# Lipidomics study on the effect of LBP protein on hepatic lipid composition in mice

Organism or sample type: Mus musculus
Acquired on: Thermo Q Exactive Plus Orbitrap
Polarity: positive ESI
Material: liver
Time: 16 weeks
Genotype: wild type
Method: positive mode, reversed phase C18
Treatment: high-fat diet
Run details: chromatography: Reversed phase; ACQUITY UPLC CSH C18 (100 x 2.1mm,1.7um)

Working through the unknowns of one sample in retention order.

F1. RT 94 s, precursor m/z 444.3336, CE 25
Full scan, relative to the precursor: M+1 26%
83.090  32
87.045  33
89.061  316
113.148  41
121.066  175 = C8H9O+
133.087  324
147.081  37
165.092  272 = C10H13O2+
177.113  81
209.118  141 = C12H17O3+
227.097  69
227.126  86
233.191  70
277.219  154
315.182  1000 = C16H27O6+ from *c1ccc(OCCOCCOCCOCCOCCO)cc1
427.307  311
Assignment: [M+NH4]+ of C24H42O6, probably CC(C)(C)CC(C)(C)c1ccc(OCCOCCOCCOCCOCCO)cc1. Likely class: Benzene and substituted derivatives. Estimated probability 0.76.
Structure candidates for C24H42O6 [M+NH4]+, most likely first: CC(C)(C)CC(C)(C)c1ccc(OCCOCCOCCOCCOCCO)cc1, p=0.76; not listed, p=0.24

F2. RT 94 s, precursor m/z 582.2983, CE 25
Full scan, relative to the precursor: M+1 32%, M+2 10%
86.097  325 = C5H12N+
104.108  44 = C5H14NO+
162.957  712 = C2H5KO4P+
227.208  17
361.277  31
399.232  15
523.225  1000 = C25H41KO7P+ loss of C3H9N
582.298  486 = precursor
Assignment: Likely formula C28H50NO7P ([M+K]+, ion C28H50KNO7P+). Estimated probability 0.74.

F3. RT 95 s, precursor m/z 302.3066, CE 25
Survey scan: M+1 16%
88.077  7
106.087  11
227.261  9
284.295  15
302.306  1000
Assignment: Likely formula C18H39NO2 ([M+H]+, ion C18H40NO2+).

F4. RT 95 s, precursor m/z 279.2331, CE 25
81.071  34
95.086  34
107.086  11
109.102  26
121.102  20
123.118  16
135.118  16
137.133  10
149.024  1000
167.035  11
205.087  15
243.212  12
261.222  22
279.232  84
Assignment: Ion formula C18H31O2+; adduct and structure open. Much of the strong signal is not assigned to this ion. The spectrum may be mixed.

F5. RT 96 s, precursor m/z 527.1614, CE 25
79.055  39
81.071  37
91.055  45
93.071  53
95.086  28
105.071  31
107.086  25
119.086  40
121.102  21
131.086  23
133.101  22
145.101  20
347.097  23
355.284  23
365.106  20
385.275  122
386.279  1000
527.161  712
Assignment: Likely formula C18H32O16 ([M+Na]+, ion C18H32NaO16+). Much of the strong signal is not assigned to this ion. The spectrum may be mixed.

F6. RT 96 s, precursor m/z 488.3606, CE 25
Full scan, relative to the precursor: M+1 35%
87.045  78 = C4H7O2+
89.061  673
95.086  130 = C7H11+
121.066  323 = C8H9O+
133.087  894
147.081  113 = C10H11O+
165.092  619 = C10H13O2+
177.113  286
209.118  242 = C12H17O3+
215.129  169 = C11H19O4+
227.070  250
233.192  232 = C16H25O+
271.155  77 = C14H23O5+
277.217  519
313.276  259 = C19H37O3+
359.208  1000
453.362  381
471.334  642 = C26H47O7+ loss of NH3
Assignment: Ion formula C26H50NO7+; adduct and structure open. Likely class: Benzene and substituted derivatives. Estimated probability 1.00.

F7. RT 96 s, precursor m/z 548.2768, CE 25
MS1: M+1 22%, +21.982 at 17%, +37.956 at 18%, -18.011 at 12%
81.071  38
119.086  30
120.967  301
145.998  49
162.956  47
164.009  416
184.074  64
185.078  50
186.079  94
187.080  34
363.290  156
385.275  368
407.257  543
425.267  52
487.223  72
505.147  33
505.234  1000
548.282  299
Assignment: Ion formula C27H44NNaO7P+; adduct and structure open.

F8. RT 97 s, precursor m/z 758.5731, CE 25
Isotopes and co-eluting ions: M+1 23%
86.097  74 = C5H12N+
91.058  32
104.108  138 = C5H14NO+
146.982  54
167.056  70
184.074  1000 = C5H15NO4P+
216.105  30
229.864  51
239.096  69
299.063  309
355.069  45
359.031  132
415.039  77
492.047  30
531.248  51
609.146  67
714.927  40
758.570  74 = precursor
Assignment: Likely formula C42H80NO8P ([M+H]+, ion C42H81NO8P+). Likely class: Glycerophospholipids. Estimated probability 0.88.
